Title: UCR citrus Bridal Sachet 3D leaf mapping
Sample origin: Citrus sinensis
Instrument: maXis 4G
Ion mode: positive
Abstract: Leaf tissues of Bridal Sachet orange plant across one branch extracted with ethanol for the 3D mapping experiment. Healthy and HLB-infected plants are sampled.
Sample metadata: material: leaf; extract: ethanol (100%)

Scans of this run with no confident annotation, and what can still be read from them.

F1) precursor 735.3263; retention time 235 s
130.063 : 23; 197.063 : 25; 262.106 : 22; 376.149 : 123; 397.161 : 22; 408.168 : 21; 579.272 : 24; 636.291 : 41; 664.287 : 25; 707.325 : 94 <C36H44N8NaO6+ loss of CO>; 708.333 : 41; 714.327 : 21; 715.346 : 23; 731.347 : 21; 732.321 : 37; 732.825 : 27; 733.310 : 38; 735.327 : 999 <C37H44N8NaO7+ (precursor)>
Assignment: Tentatively Citrusin II, CC1NC(=O)C2CCCN2C(=O)CNC(=O)CNC(=O)C(Cc2c[nH]c3ccccc23)NC(=O)C(Cc2ccccc2)NC(=O)C2CCCN2C1=O or a related isomer (C37H44N8O7, [M+Na]+). This scan alone may not settle the call. (p = 0.51)

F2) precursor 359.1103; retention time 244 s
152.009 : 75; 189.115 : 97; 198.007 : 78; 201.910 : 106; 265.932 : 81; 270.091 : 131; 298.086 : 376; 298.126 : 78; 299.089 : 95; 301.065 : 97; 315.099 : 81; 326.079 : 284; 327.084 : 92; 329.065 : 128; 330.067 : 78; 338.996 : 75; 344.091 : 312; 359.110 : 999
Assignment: C19H19O7+; most likely C19H18O7 as [M+H]+. No structure assigned.

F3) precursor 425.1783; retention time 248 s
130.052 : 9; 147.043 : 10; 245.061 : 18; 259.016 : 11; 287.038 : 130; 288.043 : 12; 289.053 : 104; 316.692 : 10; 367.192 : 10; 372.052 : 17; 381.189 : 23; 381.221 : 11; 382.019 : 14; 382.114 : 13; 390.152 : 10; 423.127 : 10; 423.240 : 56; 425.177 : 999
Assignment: Ion formula probably C19H30NaO9+.

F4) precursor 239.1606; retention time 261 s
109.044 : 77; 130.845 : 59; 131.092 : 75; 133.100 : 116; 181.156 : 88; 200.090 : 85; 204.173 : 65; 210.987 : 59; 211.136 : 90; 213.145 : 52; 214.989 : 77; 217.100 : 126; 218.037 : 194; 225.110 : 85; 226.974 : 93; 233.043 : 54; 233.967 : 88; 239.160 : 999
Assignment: Composition C12H24NaO3+; not identified further. Another ion of the same compound would help confirm this.

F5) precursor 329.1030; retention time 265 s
80.949 : 49; 157.087 : 52; 169.061 : 54; 177.121 : 49; 184.083 : 56; 185.979 : 45; 205.091 : 58; 222.059 : 45; 240.075 : 56; 259.901 : 52; 268.074 : 175; 269.070 : 51; 285.071 : 136; 296.068 : 262; 297.068 : 51; 299.056 : 56 <C16H11O6+ loss of C2H6>; 314.075 : 190; 329.104 : 999 <C18H17O6+ (precursor)>
Assignment: C18H17O6+; most likely C18H16O6 as [M+H]+. No structure assigned. (p = 0.86).
Ranked candidates for C18H16O6 [M+H]+: 1-hydroxy-3,5,6-trimethoxy-2-methylanthracene-9,10-dione, COc1cc2c(c(O)c1C)C(=O)c1ccc(OC)c(OC)c1C2=O, p=0.07; 5-Hydroxy-6,7,4'-trimethoxyisoflavone, COc1ccc(-c2coc3cc(OC)c(OC)c(O)c3c2=O)cc1, p=0.06; 2-(2-hydroxyphenyl)-5,6,7-trimethoxychromen-4-one, COc1cc2oc(-c3ccccc3O)cc(=O)c2c(OC)c1OC, p=0.03; something else, p=0.84

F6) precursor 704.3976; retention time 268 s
86.099 : 55; 120.080 : 56 <C8H10N+>; 185.090 : 69; 205.098 : 55 <C11H13N2O2+>; 221.128 : 188 <C12H17N2O2+>; 249.125 : 49; 288.131 : 52; 306.145 : 169; 318.184 : 56; 478.232 : 51; 502.264 : 48; 591.316 : 95; 668.387 : 59; 676.403 : 67 <C33H54N7O8+ loss of CO>; 686.389 : 273 <C34H52N7O8+ loss of H2O>; 687.386 : 131; 688.402 : 74; 704.400 : 999 <C34H54N7O9+ (precursor)>
Assignment: C34H54N7O9+; most likely C34H53N7O9 as [M+H]+. No structure assigned. Likely class: Carboxylic acids and derivatives. (p = 0.84)

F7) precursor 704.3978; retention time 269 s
120.082 : 108; 177.097 : 79 <C5H13N4O3+>; 185.091 : 93 <C8H13N2O3+>; 185.127 : 102 <C9H17N2O2+>; 221.126 : 323; 238.117 : 174 <C11H16N3O3+>; 243.086 : 90; 249.128 : 113; 251.178 : 79 <C19H23+>; 284.192 : 106 <C9H26N5O5+>; 306.148 : 199; 307.155 : 120; 337.072 : 79; 395.109 : 84 <C17H19N2O9+>; 591.330 : 124; 677.399 : 81; 686.394 : 269; 704.398 : 999 <C34H54N7O9+ (precursor)>
Assignment: C34H54N7O9+; most likely C34H53N7O9 as [M+H]+. No structure assigned. Likely class: Carboxylic acids and derivatives. This scan alone may not settle the call. (p = 0.83)

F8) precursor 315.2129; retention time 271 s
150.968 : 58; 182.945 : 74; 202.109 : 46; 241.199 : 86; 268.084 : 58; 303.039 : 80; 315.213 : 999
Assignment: Composition C15H32NaO5+; not identified further. Another ion of the same compound would help confirm this.

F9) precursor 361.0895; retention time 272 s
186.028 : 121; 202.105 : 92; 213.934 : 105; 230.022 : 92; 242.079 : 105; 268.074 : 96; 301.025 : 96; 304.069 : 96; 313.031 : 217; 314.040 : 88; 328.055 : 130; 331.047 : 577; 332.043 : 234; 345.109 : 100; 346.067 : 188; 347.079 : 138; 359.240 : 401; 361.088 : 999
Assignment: C18H17O8+; most likely C18H16O8 as [M+H]+. No structure assigned.

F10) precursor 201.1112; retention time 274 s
81.072 : 303; 95.050 : 45; 109.064 : 220 <C7H9O+ loss of C3H8O3>; 110.069 : 53; 124.032 : 38; 124.048 : 40; 125.100 : 47; 141.049 : 44; 141.089 : 999 <C8H13O2+ loss of C2H4O2>; 142.090 : 74; 153.955 : 45; 159.968 : 40; 169.084 : 689 <C9H13O3+ loss of CH4O>; 170.096 : 30; 187.097 : 195 <C9H15O4+ loss of CH2>; 187.122 : 74; 201.114 : 106
Assignment: C10H17O4+; most likely C10H16O4 as [M+H]+. No structure assigned. This scan alone may not settle the call. (p = 0.84).
Ranked candidates for C10H16O4 [M+H]+: dimethyl cyclohexane-1,1-dicarboxylate, COC(=O)C1(C(=O)OC)CCCCC1, p=0.06; dimethyl cyclohexanedicarboxylate, COC(=O)C1CCC(C(=O)OC)CC1, p=0.06; something else, p=0.88

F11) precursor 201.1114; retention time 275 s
81.072 : 135; 95.048 : 154 <C6H7O+>; 109.065 : 175 <C7H9O+ loss of C3H8O3>; 123.038 : 108; 127.075 : 298 <C7H11O2+ loss of C3H6O2>; 141.056 : 86; 141.090 : 495 <C8H13O2+ loss of C2H4O2>; 142.092 : 360; 155.069 : 676 <C8H11O3+ loss of C2H6O>; 156.075 : 338; 162.000 : 83; 169.085 : 999 <C9H13O3+ loss of CH4O>; 170.091 : 108; 173.086 : 227; 176.975 : 92; 180.050 : 101; 187.098 : 375; 201.111 : 237 <C10H17O4+ (precursor)>
Assignment: C10H17O4+; most likely C10H16O4 as [M+H]+. No structure assigned. This scan alone may not settle the call. (p = 0.92).
Ranked candidates for C10H16O4 [M+H]+: dimethyl cyclohexanedicarboxylate, COC(=O)C1CCC(C(=O)OC)CC1, p=0.19; dimethyl cyclohexane-1,1-dicarboxylate, COC(=O)C1(C(=O)OC)CCCCC1, p=0.07; dimethyl (1R,2R)-cyclohexane-1,2-dicarboxylate, COC(=O)C1CCCCC1C(=O)OC, p=0.03; dimethyl 3-methylcyclopentane-1,1-dicarboxylate, COC(=O)C1(C(=O)OC)CCC(C)C1, p=0.03; something else, p=0.68

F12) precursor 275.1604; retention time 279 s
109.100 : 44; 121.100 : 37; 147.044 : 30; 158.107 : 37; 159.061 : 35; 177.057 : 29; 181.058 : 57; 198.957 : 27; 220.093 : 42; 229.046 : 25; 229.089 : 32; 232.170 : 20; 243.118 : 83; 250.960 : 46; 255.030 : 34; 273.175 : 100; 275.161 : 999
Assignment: Composition C15H24NaO3+; not identified further. Another ion of the same compound would help confirm this.

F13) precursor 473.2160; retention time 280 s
161.061 : 62; 187.077 : 82; 243.103 : 27; 267.171 : 34; 325.146 : 43; 325.178 : 36 <C21H25O3+>; 341.210 : 31 <C22H29O3+>; 351.195 : 39 <C23H27O3+>; 367.190 : 29 <C23H27O4+>; 369.206 : 119 <C23H29O4+>; 385.201 : 26 <C23H29O5+ loss of C3H4O3>; 396.188 : 38; 411.220 : 65; 413.199 : 116; 427.213 : 96 <C25H31O6+ loss of CH2O2>; 429.234 : 53; 455.205 : 79 <C26H31O7+ loss of H2O>; 473.217 : 999 <C26H33O8+ (precursor)>
Assignment: Ion formula probably C26H33O8+. (p = 0.82).
Ranked candidates for C26H32O8 [M+H]+: CC1(C)OC2CC(=O)OCC23C1CC(O)C1(C)C3CCC2(C)C(c3ccoc3)OC(=O)C3OC321, p=0.14; Isoobacunoic acid, CC1(C)OC(CC(=O)O)C2(C)C1CC(=O)C1(C)C2CCC2(C)C(c3ccoc3)OC(=O)C3OC321, p=0.04; something else, p=0.82

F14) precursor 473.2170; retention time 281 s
111.080 : 75 <C7H11O+>; 133.064 : 77 <C9H9O+>; 175.075 : 90 <C11H11O2+>; 187.074 : 57 <C12H11O2+>; 267.171 : 89 <C19H23O+>; 293.188 : 61 <C21H25O+>; 294.120 : 59; 369.208 : 152 <C23H29O4+>; 393.214 : 89; 413.198 : 169; 414.192 : 65; 419.187 : 58 <C26H27O5+ loss of 3 H2O>; 425.210 : 63; 427.211 : 141 <C25H31O6+ loss of CH2O2>; 429.233 : 94; 437.190 : 104 <C26H29O6+ loss of 2 H2O>; 455.206 : 216 <C26H31O7+ loss of H2O>; 473.217 : 999
Assignment: Ion formula probably C26H33O8+. (p = 0.52).
Ranked candidates for C26H32O8 [M+H]+: CC1(C)OC2CC(=O)OCC23C1CC(O)C1(C)C3CCC2(C)C(c3ccoc3)OC(=O)C3OC321, p=0.15; Chrysogenolide H, COC(=O)C1(C)OC2OC(=O)C3C2C(C)(CC2C(C)=C4CC(=O)OC(C)(C)C4=CCC23C)C1=O, p=0.05; Isoobacunoic acid, CC1(C)OC(CC(=O)O)C2(C)C1CC(=O)C1(C)C2CCC2(C)C(c3ccoc3)OC(=O)C3OC321, p=0.05; something else, p=0.75

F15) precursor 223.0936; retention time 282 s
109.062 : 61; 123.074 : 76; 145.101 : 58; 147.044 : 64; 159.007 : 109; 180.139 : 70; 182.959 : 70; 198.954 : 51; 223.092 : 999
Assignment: Ion formula probably C10H16NaO4+. Another ion of the same compound would help confirm this.

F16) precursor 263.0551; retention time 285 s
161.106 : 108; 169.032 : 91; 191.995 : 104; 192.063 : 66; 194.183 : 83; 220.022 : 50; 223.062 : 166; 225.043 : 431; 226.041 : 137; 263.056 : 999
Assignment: Likely siloxane background ion. This scan alone may not settle the call. (p = 0.93)

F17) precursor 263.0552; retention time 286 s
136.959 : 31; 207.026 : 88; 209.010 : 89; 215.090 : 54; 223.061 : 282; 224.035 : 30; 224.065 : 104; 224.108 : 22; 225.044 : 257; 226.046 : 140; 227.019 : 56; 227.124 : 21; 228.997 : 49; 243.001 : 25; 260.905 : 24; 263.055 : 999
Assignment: Likely siloxane background ion. (p = 0.95)

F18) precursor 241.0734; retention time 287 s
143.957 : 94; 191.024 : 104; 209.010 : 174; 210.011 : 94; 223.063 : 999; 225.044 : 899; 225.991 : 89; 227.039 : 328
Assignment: Likely siloxane background ion. This scan alone may not settle the call. (p = 0.93)

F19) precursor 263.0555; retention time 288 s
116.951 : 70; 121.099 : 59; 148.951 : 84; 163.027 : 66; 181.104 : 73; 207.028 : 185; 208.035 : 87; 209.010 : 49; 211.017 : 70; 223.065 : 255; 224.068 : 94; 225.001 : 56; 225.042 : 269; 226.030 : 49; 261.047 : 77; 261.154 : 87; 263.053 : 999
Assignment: Likely siloxane background ion. This scan alone may not settle the call. (p = 0.93)

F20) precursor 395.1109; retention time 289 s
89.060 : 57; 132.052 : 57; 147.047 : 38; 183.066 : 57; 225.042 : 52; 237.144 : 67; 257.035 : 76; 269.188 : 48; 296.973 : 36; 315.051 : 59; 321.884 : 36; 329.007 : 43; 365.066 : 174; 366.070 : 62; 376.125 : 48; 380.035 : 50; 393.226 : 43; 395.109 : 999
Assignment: Composition C20H20NaO7+; not identified further. This scan alone may not settle the call.

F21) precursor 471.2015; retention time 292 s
130.074 : 61; 157.102 : 75; 161.061 : 376 <C10H9O2+>; 185.065 : 69 <C5H13O7+>; 189.087 : 67; 205.047 : 148; 307.135 : 73 <C20H19O3+>; 319.167 : 97 <C22H23O2+>; 339.195 : 80 <C22H27O3+>; 357.167 : 70 <C21H25O5+>; 367.197 : 124; 407.199 : 69; 409.206 : 84; 425.192 : 363 <C25H29O6+ loss of CH2O2>; 426.203 : 145; 427.215 : 100; 468.249 : 61; 471.200 : 999 <C26H31O8+ (precursor)>
Assignment: [M+H]+ of C26H30O8; best candidate, uncertain: Limonin, CC1(C)OC2CC(=O)OCC23C1CC(=O)C1(C)C3CCC2(C)C(c3ccoc3)OC(=O)C3OC321. (p = 0.58).
Ranked candidates for C26H30O8 [M+H]+: Limonin, CC1(C)OC2CC(=O)OCC23C1CC(=O)C1(C)C3CCC2(C)C(c3ccoc3)OC(=O)C3OC321, p=0.58; CC1(C)OC2CC(=O)OCC23C1CC(=O)C1(C)C3CCC2(C)C(c3ccco3)OC(=O)C3OC321, p=0.06; CC1(C)OC2CCC(=O)OC23C1CC(=O)C1(C)C3CCC2(C)C(c3ccoc3)OC(=O)C3OC321, p=0.05; CC1(C)OC2CC(=O)OCC23C1C(=O)CC1(C)C3CCC2(C)C(c3ccoc3)OC(=O)C3OC321, p=0.04; CC1(O)CC2CC(=O)OCC23C1CC(=O)C1(C)C3CCC2(C)C(c3ccoc3)OC(=O)C3OC321, p=0.04; something else, p=0.23

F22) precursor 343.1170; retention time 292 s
153.017 : 25; 181.010 : 49; 284.066 : 146; 285.075 : 119 <C16H13O5+ loss of C3H6O>; 286.083 : 22; 312.060 : 122; 313.071 : 708 <C17H13O6+ loss of C2H6>; 314.073 : 138; 328.097 : 92; 329.095 : 44; 330.072 : 166; 343.117 : 999 <C19H19O6+ (precursor)>
Assignment: [M+H]+ of C19H18O6; probably 6-Demethoxytangeretin, COc1ccc(-c2cc(=O)c3c(OC)cc(OC)c(OC)c3o2)cc1 or a near isomer. Likely class: Flavonoids. (p = 0.86).
Ranked candidates for C19H18O6 [M+H]+: 6-Demethoxytangeretin, COc1ccc(-c2cc(=O)c3c(OC)cc(OC)c(OC)c3o2)cc1, p=0.23; Scutellarein tetramethyl ether, COc1ccc(-c2cc(=O)c3c(OC)c(OC)c(OC)cc3o2)cc1, p=0.11; COc1ccc(-c2coc3c(OC)c(OC)cc(OC)c3c2=O)cc1, p=0.04; something else, p=0.62

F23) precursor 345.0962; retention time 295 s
168.005 : 13; 169.013 : 26 <C7H5O5+>; 256.075 : 14; 284.065 : 70; 285.077 : 18 <C16H13O5+ loss of C2H4O2>; 287.056 : 23 <C15H11O6+ loss of C3H6O>; 312.061 : 59; 313.068 : 143 <C17H13O6+ loss of CH4O>; 314.045 : 18; 315.045 : 15; 329.064 : 12; 330.073 : 207; 331.075 : 43; 343.116 : 332; 345.096 : 999 <C18H17O7+ (precursor)>
Assignment: Composition C18H17O7+; not identified further. Likely class: Flavonoids. (p = 1.00)

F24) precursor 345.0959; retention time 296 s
148.051 : 18; 162.066 : 17; 169.011 : 16 <C7H5O5+>; 213.055 : 20 <C13H9O3+>; 241.041 : 12; 269.048 : 20; 284.064 : 77; 285.079 : 19; 301.031 : 13 <C15H9O7+ loss of C3H8>; 312.060 : 44; 313.067 : 85 <C17H13O6+ loss of CH4O>; 314.051 : 18; 315.047 : 34 <C16H11O7+ loss of C2H6>; 329.073 : 20; 330.073 : 202; 331.068 : 38; 343.117 : 236; 345.096 : 999 <C18H17O7+ (precursor)>
Assignment: Composition C18H17O7+; not identified further. Likely class: Flavonoids. (p = 1.00)

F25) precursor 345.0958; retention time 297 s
155.102 : 13; 173.050 : 13; 199.030 : 12; 269.046 : 21 <C15H9O5+ loss of C3H8O2>; 284.066 : 79; 285.077 : 20 <C16H13O5+ loss of C2H4O2>; 303.917 : 14; 308.120 : 14; 311.054 : 15 <C17H11O6+ loss of CH6O>; 312.060 : 55; 313.067 : 97 <C17H13O6+ loss of CH4O>; 314.040 : 21; 315.059 : 23; 329.062 : 17 <C17H13O7+ loss of CH4>; 330.072 : 107; 331.065 : 20; 343.118 : 302; 345.096 : 999 <C18H17O7+ (precursor)>
Assignment: Composition C18H17O7+; not identified further. Likely class: Flavonoids. (p = 1.00)
